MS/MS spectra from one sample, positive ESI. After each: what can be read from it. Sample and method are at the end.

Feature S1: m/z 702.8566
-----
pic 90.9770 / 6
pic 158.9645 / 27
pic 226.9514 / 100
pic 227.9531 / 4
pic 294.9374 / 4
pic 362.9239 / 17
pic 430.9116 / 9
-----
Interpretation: Probably not a sample metabolite as such: salt cluster ion, C7H14O21P2Na9+. tR 1.8 min.

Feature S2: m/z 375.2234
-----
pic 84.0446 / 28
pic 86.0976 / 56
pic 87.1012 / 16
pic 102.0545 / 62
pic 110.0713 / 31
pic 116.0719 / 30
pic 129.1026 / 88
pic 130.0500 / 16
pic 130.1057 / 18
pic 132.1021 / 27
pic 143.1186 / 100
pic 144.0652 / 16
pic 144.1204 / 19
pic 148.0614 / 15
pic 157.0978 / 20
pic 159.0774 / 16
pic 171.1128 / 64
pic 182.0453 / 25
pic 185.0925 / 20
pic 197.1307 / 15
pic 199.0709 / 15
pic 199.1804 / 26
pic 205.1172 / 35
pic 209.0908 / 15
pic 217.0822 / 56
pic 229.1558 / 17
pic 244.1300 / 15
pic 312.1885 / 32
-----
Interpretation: Tentative composition C16H31N4O6+. This scan alone may not settle the call. tR 2.0 min.
Peaks:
84.0446 C4H6NO+
86.0976 C5H12N+
102.0545 C4H8NO2+
110.0713 C5H8N3+
116.0719 C5H10NO2+
129.1026 C6H13N2O+
130.0500 C5H8NO3+
132.1021 C6H14NO2+
143.1186 C7H15N2O+
144.0652 C6H10NO3+
148.0614 C5H10NO4+
157.0978 C7H13N2O2+
159.0774 C6H11N2O3+
171.1128 C8H15N2O2+
182.0453 C8H8NO4+
185.0925 C8H13N2O3+
199.0709 C8H11N2O4+
199.1804 C11H23N2O+
205.1172 C8H17N2O4+
217.0822 C8H13N2O5+
229.1558 C11H21N2O3+
244.1300 C10H18N3O4+
312.1885 C15H26N3O4+

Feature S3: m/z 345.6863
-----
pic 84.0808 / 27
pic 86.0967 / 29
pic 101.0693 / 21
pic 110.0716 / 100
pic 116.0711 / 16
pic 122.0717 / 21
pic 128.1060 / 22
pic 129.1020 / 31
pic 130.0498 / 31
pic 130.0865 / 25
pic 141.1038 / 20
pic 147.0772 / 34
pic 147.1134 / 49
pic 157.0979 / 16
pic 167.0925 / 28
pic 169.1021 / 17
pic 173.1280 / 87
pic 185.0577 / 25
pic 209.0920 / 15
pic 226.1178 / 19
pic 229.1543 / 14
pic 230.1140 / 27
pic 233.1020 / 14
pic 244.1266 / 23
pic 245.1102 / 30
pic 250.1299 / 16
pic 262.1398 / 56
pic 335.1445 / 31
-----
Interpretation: Small ions: 116.0711 C5H10NO2+, 101.0693 C4H9N2O+, 86.0967 C5H12N+, 84.0808 C5H10N+. Often a marker: 86.0967 (leucine or isoleucine immonium), 84.0808 (lysine or pipecolate immonium); isomers are possible. tR 2.0 min.

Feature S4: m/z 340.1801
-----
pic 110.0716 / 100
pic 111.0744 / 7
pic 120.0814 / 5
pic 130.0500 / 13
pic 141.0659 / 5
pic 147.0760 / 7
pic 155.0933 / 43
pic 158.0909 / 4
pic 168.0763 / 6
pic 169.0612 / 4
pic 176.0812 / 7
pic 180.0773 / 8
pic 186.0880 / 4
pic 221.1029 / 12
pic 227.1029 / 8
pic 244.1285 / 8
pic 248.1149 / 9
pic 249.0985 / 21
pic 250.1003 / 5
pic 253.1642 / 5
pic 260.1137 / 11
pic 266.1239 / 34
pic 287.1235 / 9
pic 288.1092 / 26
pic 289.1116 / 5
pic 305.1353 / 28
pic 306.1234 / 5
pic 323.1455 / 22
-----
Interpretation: Reads as metal adduct ion. tR 2.0 min.

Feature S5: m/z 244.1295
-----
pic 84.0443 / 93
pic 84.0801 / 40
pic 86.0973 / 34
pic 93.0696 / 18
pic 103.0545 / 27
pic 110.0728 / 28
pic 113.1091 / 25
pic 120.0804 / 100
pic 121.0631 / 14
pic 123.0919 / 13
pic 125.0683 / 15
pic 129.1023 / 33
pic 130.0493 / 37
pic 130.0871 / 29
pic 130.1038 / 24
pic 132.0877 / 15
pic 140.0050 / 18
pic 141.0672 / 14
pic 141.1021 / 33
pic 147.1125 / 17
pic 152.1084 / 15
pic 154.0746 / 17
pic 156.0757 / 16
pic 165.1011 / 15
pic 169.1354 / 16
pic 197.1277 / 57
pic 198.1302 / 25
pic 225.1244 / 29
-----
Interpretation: Tentative composition C10H18N3O4+. Likely class: Carboxylic acids and derivatives. tR 2.0 min.
Peaks:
84.0443 C4H6NO+
84.0801 C5H10N+
86.0973 C5H12N+
93.0696 C7H9+
103.0545 C8H7+
113.1091 C6H13N2+
120.0804 C8H10N+
123.0919 C7H11N2+
129.1023 C6H13N2O+
130.0493 C5H8NO3+
130.0871 C6H12NO2+
141.0672 C6H9N2O2+
141.1021 C7H13N2O+
147.1125 C6H15N2O2+
152.1084 C9H14NO+
156.0757 C6H10N3O2+
165.1011 C9H13N2O+
169.1354 C9H17N2O+

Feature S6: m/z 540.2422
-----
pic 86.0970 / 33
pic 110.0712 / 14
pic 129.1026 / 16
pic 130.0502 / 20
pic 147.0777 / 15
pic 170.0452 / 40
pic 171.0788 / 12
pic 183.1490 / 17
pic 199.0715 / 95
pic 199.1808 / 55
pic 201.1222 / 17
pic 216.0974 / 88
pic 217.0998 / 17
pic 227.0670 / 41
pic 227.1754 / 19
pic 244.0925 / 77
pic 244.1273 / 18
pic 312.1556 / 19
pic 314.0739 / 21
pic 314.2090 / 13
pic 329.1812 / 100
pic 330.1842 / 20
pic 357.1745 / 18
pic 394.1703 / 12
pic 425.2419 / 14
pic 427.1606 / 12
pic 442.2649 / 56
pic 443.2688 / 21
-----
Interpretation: Ion C20H39N5O10P+, likely [M+H]+ of C20H38N5O10P; structure open. tR 2.0 min.
Peaks:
86.0970 C5H12N+
129.1026 C6H13N2O+
130.0502 C5H8NO3+
183.1490 C10H19N2O+
199.1808 C11H23N2O+
227.1754 C12H23N2O2+
442.2649 C20H36N5O6+

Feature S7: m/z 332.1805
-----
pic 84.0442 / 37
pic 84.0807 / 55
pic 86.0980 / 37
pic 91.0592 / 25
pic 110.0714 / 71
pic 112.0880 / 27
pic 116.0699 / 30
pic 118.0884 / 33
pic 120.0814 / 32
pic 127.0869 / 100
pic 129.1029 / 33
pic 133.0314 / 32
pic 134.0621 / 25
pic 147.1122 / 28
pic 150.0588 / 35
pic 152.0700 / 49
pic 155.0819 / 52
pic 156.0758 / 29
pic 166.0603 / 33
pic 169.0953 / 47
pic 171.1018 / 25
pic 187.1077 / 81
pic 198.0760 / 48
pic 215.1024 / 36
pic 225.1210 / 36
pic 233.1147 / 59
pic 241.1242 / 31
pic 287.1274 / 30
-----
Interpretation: Ion C14H26N3O6+, likely [M+H]+ of C14H25N3O6; structure open. This scan alone may not settle the call. tR 2.1 min.
Peaks:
84.0442 C4H6NO+
84.0807 C5H10N+
86.0980 C5H12N+
110.0714 C5H8N3+
112.0880 C5H10N3+
116.0699 C5H10NO2+
120.0814 C8H10N+
127.0869 C6H11N2O+
129.1029 C6H13N2O+
147.1122 C6H15N2O2+
152.0700 C8H10NO2+
155.0819 C7H11N2O2+
156.0758 C6H10N3O2+
166.0603 C7H8N3O2+
169.0953 C8H13N2O2+
171.1018 C9H15O3+
187.1077 C8H15N2O3+
198.0760 C9H12NO4+
215.1024 C9H15N2O4+
233.1147 C9H17N2O5+
287.1274 C12H19N2O6+
Ranked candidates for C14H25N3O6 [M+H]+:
Asp-Val-Val, CC(C)C(NC(=O)C(NC(=O)C(N)CC(=O)O)C(C)C)C(=O)O, p=0.10
other, p=0.90

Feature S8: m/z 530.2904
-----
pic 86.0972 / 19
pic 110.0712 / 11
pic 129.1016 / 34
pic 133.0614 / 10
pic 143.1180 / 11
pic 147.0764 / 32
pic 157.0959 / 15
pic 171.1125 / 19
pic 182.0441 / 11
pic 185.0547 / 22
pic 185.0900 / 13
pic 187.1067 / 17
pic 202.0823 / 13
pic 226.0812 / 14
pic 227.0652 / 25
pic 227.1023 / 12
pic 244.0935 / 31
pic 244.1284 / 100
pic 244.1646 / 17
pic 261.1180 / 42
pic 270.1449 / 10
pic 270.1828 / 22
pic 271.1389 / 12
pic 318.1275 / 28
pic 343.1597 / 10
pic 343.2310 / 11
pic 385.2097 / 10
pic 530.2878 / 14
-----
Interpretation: Ion C22H40N7O8+, likely [M+H]+ of C22H39N7O8; structure open. Likely class: Polypeptides. This scan alone may not settle the call. tR 2.1 min.
Peaks:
86.0972 C5H12N+
110.0712 C5H8N3+
129.1016 C6H13N2O+
133.0614 C4H9N2O3+
143.1180 C7H15N2O+
147.0764 C5H11N2O3+
171.1125 C8H15N2O2+
185.0547 C7H9N2O4+
187.1067 C8H15N2O3+
244.1646 C11H22N3O3+
318.1275 C12H20N3O7+
385.2097 C17H29N4O6+
530.2878 C22H40N7O8+ (precursor)
Ranked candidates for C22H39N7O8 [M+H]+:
CCC(C)C(N)C(=O)NCC(=O)NC(C(=O)NC(CC(N)=O)C(=O)NC(CCC(N)=O)C(=O)O)C(C)C, p=0.11
other, p=0.89

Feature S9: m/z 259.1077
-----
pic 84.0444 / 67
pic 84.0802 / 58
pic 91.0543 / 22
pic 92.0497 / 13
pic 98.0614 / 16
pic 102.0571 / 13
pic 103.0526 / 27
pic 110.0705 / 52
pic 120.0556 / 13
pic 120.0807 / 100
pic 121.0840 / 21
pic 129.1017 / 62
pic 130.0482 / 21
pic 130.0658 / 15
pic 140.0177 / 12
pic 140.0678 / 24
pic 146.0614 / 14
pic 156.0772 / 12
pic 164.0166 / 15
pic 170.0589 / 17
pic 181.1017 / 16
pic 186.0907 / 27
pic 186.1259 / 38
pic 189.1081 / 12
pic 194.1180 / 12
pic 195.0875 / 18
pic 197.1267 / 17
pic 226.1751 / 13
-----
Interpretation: Tentative composition C14H15N2O3+. Another ion of the same compound would help confirm this. tR 2.1 min.
Peaks:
84.0444 C4H6NO+
84.0802 C5H10N+
91.0543 C7H7+
92.0497 C6H6N+
98.0614 C5H8NO+
103.0526 C8H7+
120.0807 C8H10N+
130.0482 C5H8NO3+
130.0658 C9H8N+
146.0614 C9H8NO+
170.0589 C11H8NO+
186.0907 C12H12NO+

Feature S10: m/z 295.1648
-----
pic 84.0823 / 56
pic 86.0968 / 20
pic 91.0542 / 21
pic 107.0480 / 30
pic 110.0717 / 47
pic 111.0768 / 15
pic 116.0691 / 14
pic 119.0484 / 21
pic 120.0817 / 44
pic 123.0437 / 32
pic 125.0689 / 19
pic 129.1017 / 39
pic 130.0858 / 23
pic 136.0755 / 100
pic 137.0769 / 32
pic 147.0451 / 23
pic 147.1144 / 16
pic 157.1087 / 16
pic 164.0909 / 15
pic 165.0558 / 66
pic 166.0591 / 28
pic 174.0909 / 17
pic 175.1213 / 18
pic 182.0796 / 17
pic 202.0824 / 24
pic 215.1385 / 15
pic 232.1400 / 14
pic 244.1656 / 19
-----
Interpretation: Ion C15H23N2O4+, likely [M+H]+ of C15H22N2O4; structure open. Likely class: Carboxylic acids and derivatives. tR 2.1 min.
Peaks:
84.0823 C5H10N+
86.0968 C5H12N+
91.0542 C7H7+
107.0480 C7H7O+
116.0691 C5H10NO2+
119.0484 C8H7O+
120.0817 C8H10N+
123.0437 C7H7O2+
129.1017 C6H13N2O+
130.0858 C6H12NO2+
136.0755 C8H10NO+
147.0451 C9H7O2+
147.1144 C6H15N2O2+
164.0909 C6H14NO4+
165.0558 C9H9O3+
174.0909 C11H12NO+
175.1213 C11H15N2+
182.0796 C9H12NO3+
215.1385 C10H19N2O3+
Ranked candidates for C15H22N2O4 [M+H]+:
2-(6-aminohexanoylamino)-3-(4-hydroxyphenyl)propanoic acid, NCCCCCC(=O)NC(Cc1ccc(O)cc1)C(=O)O, p=0.15
2-(5-aminohexanoylamino)-3-(4-hydroxyphenyl)propanoic acid, CC(N)CCCC(=O)NC(Cc1ccc(O)cc1)C(=O)O, p=0.09
CC(CN)CCC(=O)NC(Cc1ccc(O)cc1)C(=O)O, p=0.05
other, p=0.71

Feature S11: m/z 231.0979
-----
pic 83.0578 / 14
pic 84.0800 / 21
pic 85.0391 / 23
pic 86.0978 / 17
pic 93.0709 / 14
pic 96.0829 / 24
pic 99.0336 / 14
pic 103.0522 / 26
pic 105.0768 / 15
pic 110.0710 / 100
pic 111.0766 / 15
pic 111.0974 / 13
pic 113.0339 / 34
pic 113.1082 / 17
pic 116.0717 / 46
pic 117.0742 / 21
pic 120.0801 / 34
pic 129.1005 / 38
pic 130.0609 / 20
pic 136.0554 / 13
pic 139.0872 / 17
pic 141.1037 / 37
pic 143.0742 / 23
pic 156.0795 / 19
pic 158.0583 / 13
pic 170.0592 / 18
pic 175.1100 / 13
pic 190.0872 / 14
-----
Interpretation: Formula candidates: C9H15N2O5+, score 0.36. Precursor loses C6H10O4 to 85.0391. Small ions: 116.0717 C5H10NO2+, 113.1082 C6H13N2+, 93.0709 C7H9+, 86.0978 C5H12N+, 85.0391 C3H5N2O+, 84.0800 C5H10N+. Often a marker: 86.0978 (leucine or isoleucine immonium), 84.0800 (lysine or pipecolate immonium); isomers are possible. tR 2.2 min.

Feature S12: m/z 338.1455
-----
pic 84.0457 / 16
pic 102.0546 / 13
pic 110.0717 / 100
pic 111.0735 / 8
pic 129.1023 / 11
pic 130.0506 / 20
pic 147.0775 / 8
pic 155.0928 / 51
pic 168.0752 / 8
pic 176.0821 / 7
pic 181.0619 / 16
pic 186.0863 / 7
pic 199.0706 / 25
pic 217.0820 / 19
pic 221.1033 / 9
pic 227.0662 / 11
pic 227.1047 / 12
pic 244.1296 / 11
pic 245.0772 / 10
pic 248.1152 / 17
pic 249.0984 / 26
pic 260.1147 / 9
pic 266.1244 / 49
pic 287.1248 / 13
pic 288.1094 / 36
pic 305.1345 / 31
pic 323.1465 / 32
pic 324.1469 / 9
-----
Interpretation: Small ions: 102.0546 C4H8NO2+, 84.0457 C4H6NO+. Often a marker: 84.0457 (glutamate or glutamine fragment); isomers are possible. tR 2.3 min.

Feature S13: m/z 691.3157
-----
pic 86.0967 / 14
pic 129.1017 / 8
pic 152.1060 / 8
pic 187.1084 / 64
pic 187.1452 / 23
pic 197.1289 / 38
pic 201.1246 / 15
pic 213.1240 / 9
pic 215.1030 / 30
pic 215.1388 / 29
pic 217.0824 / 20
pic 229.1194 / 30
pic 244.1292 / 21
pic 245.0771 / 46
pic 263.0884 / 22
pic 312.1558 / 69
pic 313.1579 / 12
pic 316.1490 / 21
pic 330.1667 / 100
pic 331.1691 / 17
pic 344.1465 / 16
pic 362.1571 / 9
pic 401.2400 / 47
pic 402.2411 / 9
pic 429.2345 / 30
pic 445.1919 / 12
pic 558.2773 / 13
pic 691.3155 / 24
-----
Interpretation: Tentative composition C28H47N6O14+. tR 2.5 min.
Peaks:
86.0967 C5H12N+
129.1017 C6H13N2O+
152.1060 C9H14NO+
187.1084 C8H15N2O3+
187.1452 C9H19N2O2+
197.1289 C10H17N2O2+
201.1246 C9H17N2O3+
213.1240 C10H17N2O3+
215.1388 C10H19N2O3+
244.1292 C10H18N3O4+
312.1558 C14H22N3O5+
691.3155 C28H47N6O14+ (precursor)

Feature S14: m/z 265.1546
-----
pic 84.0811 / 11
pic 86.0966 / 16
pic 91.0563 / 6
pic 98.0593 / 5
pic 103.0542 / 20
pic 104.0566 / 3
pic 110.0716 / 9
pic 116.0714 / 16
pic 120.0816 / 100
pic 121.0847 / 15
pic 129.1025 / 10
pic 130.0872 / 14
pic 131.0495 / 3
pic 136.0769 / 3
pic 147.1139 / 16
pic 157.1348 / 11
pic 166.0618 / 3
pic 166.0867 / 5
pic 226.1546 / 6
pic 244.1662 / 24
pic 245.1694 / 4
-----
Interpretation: [M+H]+ of C14H20N2O3; probably Phenylalanylvaline, CC(C)C(NC(=O)C(N)Cc1ccccc1)C(=O)O or a near isomer. Likely class: Carboxylic acids and derivatives. tR 2.5 min.
Peaks:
84.0811 C5H10N+
86.0966 C5H12N+
98.0593 C5H8NO+
103.0542 C8H7+
116.0714 C5H10NO2+
120.0816 C8H10N+
129.1025 C6H13N2O+
130.0872 C6H12NO2+
147.1139 C6H15N2O2+
157.1348 C8H17N2O+
166.0867 C9H12NO2+
Ranked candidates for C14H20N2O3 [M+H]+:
Phenylalanylvaline, CC(C)C(NC(=O)C(N)Cc1ccccc1)C(=O)O, p=0.85
other, p=0.15

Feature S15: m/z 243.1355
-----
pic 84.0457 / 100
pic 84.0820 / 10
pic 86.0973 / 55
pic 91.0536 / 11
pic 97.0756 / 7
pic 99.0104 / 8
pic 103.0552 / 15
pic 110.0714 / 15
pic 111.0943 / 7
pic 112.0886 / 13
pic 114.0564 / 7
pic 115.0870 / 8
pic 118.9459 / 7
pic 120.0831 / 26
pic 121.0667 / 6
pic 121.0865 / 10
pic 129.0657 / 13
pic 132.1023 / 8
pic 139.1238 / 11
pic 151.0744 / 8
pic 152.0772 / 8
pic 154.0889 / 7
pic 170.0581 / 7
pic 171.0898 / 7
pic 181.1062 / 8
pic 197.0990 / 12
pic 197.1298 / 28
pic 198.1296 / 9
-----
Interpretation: Tentative composition C11H19N2O4+. Likely class: Carboxylic acids and derivatives. tR 2.7 min.
Peaks:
84.0457 C4H6NO+
84.0820 C5H10N+
86.0973 C5H12N+
91.0536 C7H7+
97.0756 C5H9N2+
103.0552 C8H7+
114.0564 C5H8NO2+
115.0870 C5H11N2O+
121.0667 C8H9O+
129.0657 C5H9N2O2+
132.1023 C6H14NO2+
139.1238 C8H15N2+
151.0744 C9H11O2+
197.1298 C10H17N2O2+
Ranked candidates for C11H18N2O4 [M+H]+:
Pyroglutamylleucine, CC(C)CC(NC(=O)C1CCC(=O)N1)C(=O)O, p=0.14
other, p=0.86

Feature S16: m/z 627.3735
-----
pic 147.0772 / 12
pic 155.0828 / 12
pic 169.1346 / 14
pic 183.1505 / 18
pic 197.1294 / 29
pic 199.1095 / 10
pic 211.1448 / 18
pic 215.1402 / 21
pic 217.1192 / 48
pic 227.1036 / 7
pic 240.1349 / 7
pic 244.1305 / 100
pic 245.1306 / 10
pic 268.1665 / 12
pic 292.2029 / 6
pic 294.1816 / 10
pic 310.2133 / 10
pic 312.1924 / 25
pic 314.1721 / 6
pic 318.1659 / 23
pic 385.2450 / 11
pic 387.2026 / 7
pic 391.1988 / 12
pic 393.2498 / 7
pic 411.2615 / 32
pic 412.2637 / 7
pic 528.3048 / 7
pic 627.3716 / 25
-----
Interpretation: [M+H]+ of C29H50N6O9; a weak lead is CCC(C)C(NC(=O)C1CCCN1C(=O)C(N)C(C)C)C(=O)NC(C(=O)N1CCCC1C(=O)NC(C(=O)O)C(C)O)C(C)O or something close to it. Likely class: Polypeptides. tR 2.8 min.
Peaks:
147.0772 C5H11N2O3+
155.0828 C7H11N2O2+
169.1346 C9H17N2O+
183.1505 C10H19N2O+
197.1294 C10H17N2O2+
199.1095 C9H15N2O3+
211.1448 C11H19N2O2+
215.1402 C10H19N2O3+
240.1349 C11H18N3O3+
268.1665 C13H22N3O3+
294.1816 C15H24N3O3+
528.3048 C24H42N5O8+
627.3716 C29H51N6O9+ (precursor)
Ranked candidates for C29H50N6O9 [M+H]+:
CCC(C)C(NC(=O)C1CCCN1C(=O)C(N)C(C)C)C(=O)NC(C(=O)N1CCCC1C(=O)NC(C(=O)O)C(C)O)C(C)O, p=0.38
CC(C)CC(NC(=O)C1CCCN1C(=O)C(N)C(C)C)C(=O)NC(C(=O)N1CCCC1C(=O)NC(C(=O)O)C(C)O)C(C)O (in silico), p=0.04
other, p=0.58

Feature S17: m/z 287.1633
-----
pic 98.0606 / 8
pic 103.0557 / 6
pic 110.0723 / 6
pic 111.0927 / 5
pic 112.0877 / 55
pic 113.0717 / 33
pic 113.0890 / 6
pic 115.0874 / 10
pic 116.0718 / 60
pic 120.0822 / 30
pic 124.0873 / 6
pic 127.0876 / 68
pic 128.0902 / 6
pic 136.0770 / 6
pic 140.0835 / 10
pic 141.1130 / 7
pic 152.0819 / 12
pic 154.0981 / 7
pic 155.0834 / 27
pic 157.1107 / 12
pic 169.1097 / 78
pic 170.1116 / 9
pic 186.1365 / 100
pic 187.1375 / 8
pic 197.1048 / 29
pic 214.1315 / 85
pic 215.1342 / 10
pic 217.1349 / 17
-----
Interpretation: Small ions: 116.0718 C5H10NO2+, 115.0874 C5H11N2O+, 113.0717 C5H9N2O+, 111.0927 C6H11N2+. tR 3.0 min.

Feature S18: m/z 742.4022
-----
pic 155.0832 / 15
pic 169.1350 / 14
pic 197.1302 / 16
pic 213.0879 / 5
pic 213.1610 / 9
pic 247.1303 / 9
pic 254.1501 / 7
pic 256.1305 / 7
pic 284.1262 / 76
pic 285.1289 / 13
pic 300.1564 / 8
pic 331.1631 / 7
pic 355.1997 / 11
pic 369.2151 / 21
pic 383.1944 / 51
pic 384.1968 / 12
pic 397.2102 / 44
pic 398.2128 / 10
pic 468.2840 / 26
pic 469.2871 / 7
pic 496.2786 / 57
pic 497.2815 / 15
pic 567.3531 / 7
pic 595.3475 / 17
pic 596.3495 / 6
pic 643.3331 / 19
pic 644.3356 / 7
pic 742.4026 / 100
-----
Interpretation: [M+H]+ of C33H55N7O12; a weak lead is CCC(C)C(NC(=O)C(CCC(=O)O)NC(=O)CNC(=O)C1CCCN1C(=O)C(N)C(C)C)C(=O)NC(C(=O)NC(CCC(=O)O)C(=O)O)C(C)C or something close to it. tR 3.1 min.
Peaks:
155.0832 C7H11N2O2+
169.1350 C9H17N2O+
197.1302 C10H17N2O2+
213.1610 C11H21N2O2+
254.1501 C12H20N3O3+
643.3331 C28H47N6O11+
742.4026 C33H56N7O12+ (precursor)
Ranked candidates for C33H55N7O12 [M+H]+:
CCC(C)C(NC(=O)C(CCC(=O)O)NC(=O)CNC(=O)C1CCCN1C(=O)C(N)C(C)C)C(=O)NC(C(=O)NC(CCC(=O)O)C(=O)O)C(C)C, p=0.62
CC(C)CC(NC(=O)C(CCC(=O)O)NC(=O)CNC(=O)C1CCCN1C(=O)C(N)C(C)C)C(=O)NC(C(=O)NC(CCC(=O)O)C(=O)O)C(C)C (in silico), p=0.03
other, p=0.35

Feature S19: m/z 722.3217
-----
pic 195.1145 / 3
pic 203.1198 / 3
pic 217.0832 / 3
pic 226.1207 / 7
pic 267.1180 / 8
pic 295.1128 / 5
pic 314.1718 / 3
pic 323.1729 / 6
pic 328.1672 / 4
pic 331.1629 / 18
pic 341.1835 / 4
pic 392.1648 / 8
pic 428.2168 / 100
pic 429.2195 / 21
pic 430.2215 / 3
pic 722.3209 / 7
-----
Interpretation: Ion C32H48N7O10S+, likely [M+H]+ of C32H47N7O10S; structure open. This scan alone may not settle the call. tR 3.1 min.
Ranked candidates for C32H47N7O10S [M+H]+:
CS(=O)CCC(N)C(=O)NC(Cc1ccccc1)C(=O)N1CCCC1C(=O)N1CCCC1C(=O)NC(CCC(N)=O)C(=O)NC(CO)C(=O)O (in silico), p=0.14
other, p=0.86

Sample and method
Source given for the study: environmental samples
Instrument: maXis
Preparation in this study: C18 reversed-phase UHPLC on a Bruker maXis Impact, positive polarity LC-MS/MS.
Material: bacterial isolate
Setting: cave
Project: Cave Bacteria Metabolic Profiling
